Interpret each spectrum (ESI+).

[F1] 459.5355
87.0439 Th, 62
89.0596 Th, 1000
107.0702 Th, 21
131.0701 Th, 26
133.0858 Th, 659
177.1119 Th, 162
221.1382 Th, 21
Fragments with one fitting formula: 133.0858 C6H13O3+, 89.0596 C4H9O2+, 87.0439 C4H7O2+. Commonly read as 133.0858 (polyethylene glycol unit), 89.0596 (polyethylene glycol unit), though other structures fit. No confident formula. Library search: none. RT 9.5 min.

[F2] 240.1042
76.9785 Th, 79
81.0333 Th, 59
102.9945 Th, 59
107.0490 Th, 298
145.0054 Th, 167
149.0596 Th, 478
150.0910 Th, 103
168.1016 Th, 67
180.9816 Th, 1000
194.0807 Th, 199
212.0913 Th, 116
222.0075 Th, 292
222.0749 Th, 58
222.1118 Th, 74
Fragments with one fitting formula: 150.0910 C9H12NO+, 107.0490 C7H7O+, 81.0333 C5H5O+. No confident formula. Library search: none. RT 9.6 min.

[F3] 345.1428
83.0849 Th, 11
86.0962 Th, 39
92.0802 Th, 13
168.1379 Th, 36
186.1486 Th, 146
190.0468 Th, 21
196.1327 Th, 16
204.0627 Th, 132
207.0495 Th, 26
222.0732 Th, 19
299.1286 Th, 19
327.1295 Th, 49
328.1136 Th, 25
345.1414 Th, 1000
Fragments with one fitting formula: 168.1379 C10H18NO+, 86.0962 C5H12N+, 83.0849 C6H11+. Commonly read as 86.0962 (leucine or isoleucine immonium), though other structures fit. No confident formula. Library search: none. RT 9.6 min.

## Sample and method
Species: Homo sapiens
Preparation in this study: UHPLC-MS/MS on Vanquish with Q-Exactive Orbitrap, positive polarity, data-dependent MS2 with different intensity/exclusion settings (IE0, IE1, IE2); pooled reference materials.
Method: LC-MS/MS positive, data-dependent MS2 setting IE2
Treatment: vegan diet
Extract: lyophilized
Material: stool
Study: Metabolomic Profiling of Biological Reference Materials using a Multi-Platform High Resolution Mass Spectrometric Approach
Tags: Metabolomics, Biofluid
